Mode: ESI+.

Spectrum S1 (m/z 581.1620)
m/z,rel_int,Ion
81.034,0.613,C5H5O+
136.062,0.240,C5H6N5+
152.057,1.000,C5H6N5O+
216.088,0.395,C10H10N5O+
279.102,0.038,
451.487,0.039,
574.444,0.043,
What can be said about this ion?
Tentatively Nc1nc2c(ncn2C2CC(O)C(COP(=O)(O)OCC3OC(n4cnc5c(N)ncnc54)CC3O)O2)c(=O)[nH]1 or a related isomer (C20H25N10O9P, [M+H]+). Likely class: Purine nucleotides. Elutes at 330 s.
Chance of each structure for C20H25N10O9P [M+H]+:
Nc1nc2c(ncn2C2CC(O)C(COP(=O)(O)OC3CC(n4cnc5c(N)ncnc54)OC3CO)O2)c(=O)[nH]1, p=0.25
Nc1nc2c(ncn2C2CC(O)C(COP(=O)(O)OCC3OC(n4cnc5c(N)ncnc54)CC3O)O2)c(=O)[nH]1, p=0.20
Nc1nc2c(ncn2C2CC(OP(=O)(O)OCC3OC(n4cnc5c(N)ncnc54)CC3O)C(CO)O2)c(=O)[nH]1, p=0.06
Nc1nc2c(ncn2C2OC(CO)CC2OP(=O)(O)OCC2OC(n3cnc4c(N)ncnc43)CC2O)c(=O)[nH]1, p=0.04
none of these, p=0.45

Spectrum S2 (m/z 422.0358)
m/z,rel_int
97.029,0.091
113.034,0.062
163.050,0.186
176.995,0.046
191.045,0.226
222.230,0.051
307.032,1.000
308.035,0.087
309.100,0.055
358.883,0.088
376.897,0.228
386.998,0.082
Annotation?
Best ion formula, uncertain: C9H18N3O12P2+. Elutes at 345 s.

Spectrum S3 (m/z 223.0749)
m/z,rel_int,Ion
88.022,0.373,C3H6NS+
113.964,0.032,
119.049,0.036,
134.027,1.000,C4H8NO2S+ (loss of C3H7NO2)
135.031,0.060,
155.975,0.039,
159.970,0.027,
179.127,0.030,
200.972,0.030,
223.075,0.116,precursor
Annotation?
[M+H]+ of C7H14N2O4S, probably Cystathionine, NC(CCSCC(N)C(=O)O)C(=O)O. Likely class: Carboxylic acids and derivatives. Elutes at 375 s.
Chance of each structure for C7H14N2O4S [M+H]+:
Cystathionine, NC(CCSCC(N)C(=O)O)C(=O)O, p=0.86
none of these, p=0.14

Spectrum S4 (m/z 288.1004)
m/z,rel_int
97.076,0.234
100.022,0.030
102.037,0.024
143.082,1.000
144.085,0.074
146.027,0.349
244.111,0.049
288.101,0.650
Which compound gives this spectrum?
Low-mass fragments fit 143.082 C6H11N2O2+, 97.076 C5H9N2+. Candidate ion formulas, none certain: C11H18N3O4S+, score 0.10. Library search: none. Elutes at 353 s.

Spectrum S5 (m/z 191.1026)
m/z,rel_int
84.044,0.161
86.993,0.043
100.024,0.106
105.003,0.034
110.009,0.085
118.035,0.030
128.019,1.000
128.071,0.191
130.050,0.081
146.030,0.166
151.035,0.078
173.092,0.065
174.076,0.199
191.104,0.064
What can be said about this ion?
C7H15N2O4+; most likely C7H14N2O4 as [M+H]+. No structure assigned. Much of the strong signal is not assigned to this ion. Elutes at 323 s.

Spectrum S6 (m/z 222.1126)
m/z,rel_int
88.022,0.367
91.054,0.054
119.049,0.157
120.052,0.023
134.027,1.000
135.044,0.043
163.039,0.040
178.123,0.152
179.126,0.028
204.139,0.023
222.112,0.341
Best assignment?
Best ion formula, uncertain: C12H16NO3+. The call may need more than this one scan. Much of the strong signal is not assigned to this ion. Elutes at 373 s.

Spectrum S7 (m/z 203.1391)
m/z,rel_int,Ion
100.076,1.000,C5H10NO+
101.079,0.065,
125.107,0.046,C7H13N2+ (loss of C2H6O3)
126.091,0.108,C7H12NO+ (loss of C2H7NO2)
143.118,0.021,
185.128,0.038,
186.113,0.035,
203.139,0.301,precursor
What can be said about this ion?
[M+H]+ of C9H18N2O3; best candidate, uncertain: N-Acetylisoputreanine, CC(=O)NCCCNCCCC(=O)O. Elutes at 333 s.
Chance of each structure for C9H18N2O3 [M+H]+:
N-Acetylisoputreanine, CC(=O)NCCCNCCCC(=O)O, p=0.67
none of these, p=0.33

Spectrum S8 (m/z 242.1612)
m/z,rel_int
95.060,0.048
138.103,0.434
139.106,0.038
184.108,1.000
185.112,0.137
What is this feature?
Candidate ion formulas, none certain: C10H20N5O2+, score 0.72. Assuming C10H20N5O2+: peaks explained: 184.108 C8H14N3O2+, 138.103 C7H12N3+, 95.060 C5H7N2+. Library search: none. Elutes at 386 s.

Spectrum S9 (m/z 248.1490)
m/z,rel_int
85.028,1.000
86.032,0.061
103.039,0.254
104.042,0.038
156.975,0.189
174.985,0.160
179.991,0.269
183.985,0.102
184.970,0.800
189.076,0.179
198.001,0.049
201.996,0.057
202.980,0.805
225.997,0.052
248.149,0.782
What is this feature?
Composition C11H22NO5+; not identified further. Much of the strong signal is not assigned to this ion. Elutes at 355 s.

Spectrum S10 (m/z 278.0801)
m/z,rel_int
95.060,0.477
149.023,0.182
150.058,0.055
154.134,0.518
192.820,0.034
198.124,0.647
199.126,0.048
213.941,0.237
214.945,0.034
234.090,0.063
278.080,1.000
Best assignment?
Mass differences fit SO3 to 198.124. Low-mass fragments fit 154.134 C8H16N3+, 95.060 C5H7N2+. Candidate ion formulas, none certain: C9H16N3O5S+, score 0.28. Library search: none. Elutes at 328 s.

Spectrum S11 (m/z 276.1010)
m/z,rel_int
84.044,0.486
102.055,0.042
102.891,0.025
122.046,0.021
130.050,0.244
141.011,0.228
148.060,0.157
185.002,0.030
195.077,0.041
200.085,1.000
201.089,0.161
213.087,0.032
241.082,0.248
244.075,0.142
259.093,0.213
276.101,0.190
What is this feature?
Mass differences fit CH4O to 244.075. Candidate ion formulas, none certain: C10H18N3O4S+, score 0.77. If right, neutral C10H17N3O4S, [M+H]+. Assuming C10H18N3O4S+: assigned ions: 244.075 C9H14N3O3S+, 200.085 C8H14N3OS+, 195.077 C9H11N2O3+, 148.060 C5H10NO4+, 141.011 C5H5N2OS+, 130.050 C5H8NO3+, 102.055 C4H8NO2+, 84.044 C4H6NO+. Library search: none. Elutes at 338 s.

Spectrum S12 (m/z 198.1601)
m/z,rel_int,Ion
79.920,0.011,
85.076,0.143,C4H9N2+
95.061,0.053,C5H7N2+
100.076,0.024,C5H10NO+ (loss of C5H10N2)
114.091,0.147,C6H12NO+ (loss of C4H8N2)
123.080,0.068,C8H11O+ (loss of C2H9N3)
154.134,0.020,C8H16N3+ (loss of C2H4O)
172.153,0.012,
182.075,0.329,
198.160,1.000,precursor
Which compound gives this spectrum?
Composition C10H20N3O+; not identified further. Elutes at 315 s.

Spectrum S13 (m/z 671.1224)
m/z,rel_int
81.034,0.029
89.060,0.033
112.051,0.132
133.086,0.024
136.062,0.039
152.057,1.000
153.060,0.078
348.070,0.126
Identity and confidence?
Low-mass fragments fit 112.051 C4H6N3O+. Candidate ion formulas, none certain: C28H27N6O10S2+, score 0.11. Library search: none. Elutes at 322 s.

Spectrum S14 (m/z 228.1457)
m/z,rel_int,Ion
83.060,0.121,C4H7N2+
84.081,0.853,C5H10N+
84.960,0.225,
95.061,0.030,
101.107,0.657,C5H13N2+
112.112,0.092,C7H14N+
124.087,0.464,C6H10N3+
124.112,0.027,
127.123,0.086,C7H15N2+
129.139,0.106,C7H17N2+ (loss of C2HN3O2)
141.138,0.034,
163.966,0.028,
170.092,1.000,C7H12N3O2+ (loss of C2H6N2)
171.096,0.125,
187.076,0.342,
188.078,0.035,
205.087,0.094,
223.870,0.029,
What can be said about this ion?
Best ion formula, uncertain: C9H18N5O2+. Another ion of the same compound would help confirm this. Elutes at 381 s.

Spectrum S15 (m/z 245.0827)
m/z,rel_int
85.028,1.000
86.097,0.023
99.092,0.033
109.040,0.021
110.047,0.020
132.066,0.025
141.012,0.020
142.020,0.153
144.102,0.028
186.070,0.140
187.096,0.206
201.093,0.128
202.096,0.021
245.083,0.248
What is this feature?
Mass differences fit CO2 to 201.093. Low-mass fragments fit 85.028 C4H5O2+. Formula: undetermined. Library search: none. Elutes at 314 s.

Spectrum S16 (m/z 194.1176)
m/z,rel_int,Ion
89.060,0.061,
102.022,0.040,
107.049,0.014,
109.958,0.027,
129.020,0.015,
130.017,0.259,
131.020,0.013,
135.044,0.566,C8H7O2+ (loss of C3H9N)
136.047,0.057,
148.027,0.055,
153.033,0.014,
194.118,1.000,precursor
Annotation?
Best ion formula, uncertain: C11H16NO2+. Elutes at 369 s.
Chance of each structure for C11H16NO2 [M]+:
(4-carboxyphenyl)methyl-trimethylazanium, C[N+](C)(C)Cc1ccc(C(=O)O)cc1, p=0.26
none of these, p=0.74

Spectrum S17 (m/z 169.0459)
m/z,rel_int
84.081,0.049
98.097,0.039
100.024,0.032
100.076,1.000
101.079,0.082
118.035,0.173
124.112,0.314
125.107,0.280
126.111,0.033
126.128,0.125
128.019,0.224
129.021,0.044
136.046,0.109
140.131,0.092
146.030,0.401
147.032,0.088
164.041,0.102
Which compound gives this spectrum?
Reads as magnesium adduct ion (MgC5H9N2O3+). A better scan would help confirm this. Elutes at 343 s.

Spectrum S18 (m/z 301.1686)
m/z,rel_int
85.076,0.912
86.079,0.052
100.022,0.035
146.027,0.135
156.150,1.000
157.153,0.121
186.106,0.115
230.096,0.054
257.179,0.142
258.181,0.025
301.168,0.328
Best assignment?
Mass differences fit CO2 to 257.179. Low-mass fragments fit 156.150 C8H18N3+, 85.076 C4H9N2+. Candidate ion formulas, none certain: C13H25N4O2S+, score 0.10. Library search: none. Elutes at 434 s.

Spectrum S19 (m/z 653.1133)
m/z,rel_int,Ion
83.898,0.023,
89.060,0.060,C4H9O2+
97.028,0.037,
112.051,1.000,C4H6N3O+
113.054,0.027,
136.062,0.641,C5H6N5+
162.067,0.032,
176.994,0.037,
178.062,0.038,
190.059,0.029,
226.083,0.104,
272.717,0.027,
288.039,0.044,
306.047,0.047,
348.072,0.045,
420.079,0.240,
555.134,0.053,C19H24N8O10P+ (loss of H3PO4)
575.689,0.028,
Annotation?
Tentatively Nc1ccn(C2OC(COP(=O)(O)OC3C(COP(=O)(O)O)OC(n4cnc5c(N)ncnc54)C3O)C(O)C2O)c(=O)n1 or a related isomer (C19H26N8O14P2, [M+H]+). Likely class: Pyrimidine nucleotides. Elutes at 361 s.
Chance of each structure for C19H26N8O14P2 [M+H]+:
Nc1ccn(C2OC(COP(=O)(O)OC3C(CO)OC(n4cnc5c(N)ncnc54)C3OP(=O)(O)O)C(O)C2O)c(=O)n1, p=0.11
Nc1ccn(C2OC(COP(=O)(O)OC3C(COP(=O)(O)O)OC(n4cnc5c(N)ncnc54)C3O)C(O)C2O)c(=O)n1, p=0.10
Nc1ccn(C2OC(COP(=O)(O)OC3C(CO)OC(n4cnc5c(N)ncnc54)C3O)C(OP(=O)(O)O)C2O)c(=O)n1, p=0.07
Nc1ccn(C2OC(COP(=O)(O)OC3C(O)C(COP(=O)(O)O)OC3n3cnc4c(N)ncnc43)C(O)C2O)c(=O)n1, p=0.03
none of these, p=0.69

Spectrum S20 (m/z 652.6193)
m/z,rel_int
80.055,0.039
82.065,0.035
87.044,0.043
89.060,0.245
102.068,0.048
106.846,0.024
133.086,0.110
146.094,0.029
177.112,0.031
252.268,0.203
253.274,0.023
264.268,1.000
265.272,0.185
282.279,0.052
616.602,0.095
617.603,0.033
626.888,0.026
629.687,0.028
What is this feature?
Low-mass fragments fit 133.086 C6H13O3+, 89.060 C4H9O2+. Often a marker: 89.060 (polyethylene glycol unit); isomers are possible. Formula: undetermined. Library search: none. Elutes at 759 s.

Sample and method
Species: Homo sapiens
Instrument: Q Exactive
Preparation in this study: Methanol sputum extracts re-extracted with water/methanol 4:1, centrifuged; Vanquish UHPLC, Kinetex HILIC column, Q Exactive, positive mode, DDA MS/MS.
Method: HILIC positive DDA Q Exactive
Aspergillus reads: present
Treatment: tobramycin
Material: sputum
Clinical group: cystic fibrosis
Extract: methanol, then water/methanol 4:1
Study: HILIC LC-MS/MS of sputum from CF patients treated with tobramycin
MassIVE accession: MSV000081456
